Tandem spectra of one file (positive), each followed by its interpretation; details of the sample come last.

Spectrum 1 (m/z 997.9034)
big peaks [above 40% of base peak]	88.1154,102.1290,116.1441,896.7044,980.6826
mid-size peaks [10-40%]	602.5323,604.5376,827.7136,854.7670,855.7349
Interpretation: Low-mass fragments fit 116.1441 C7H18N+, 102.1290 C6H16N+. RT = 10.3 min

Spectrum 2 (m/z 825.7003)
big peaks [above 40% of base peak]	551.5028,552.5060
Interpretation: Tentative composition C53H93O6+. RT = 10.5 min

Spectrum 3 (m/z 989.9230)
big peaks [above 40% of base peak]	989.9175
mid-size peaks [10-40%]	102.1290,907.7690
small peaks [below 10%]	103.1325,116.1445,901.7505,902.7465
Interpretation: Tentative composition C62H121N2O6+. This ion alone may not settle the call. RT = 10.6 min

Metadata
Sample origin: Mus musculus
Material: sciatic nerve
Enos background: +/+
Genotype: db/m
Health: control
Dataset: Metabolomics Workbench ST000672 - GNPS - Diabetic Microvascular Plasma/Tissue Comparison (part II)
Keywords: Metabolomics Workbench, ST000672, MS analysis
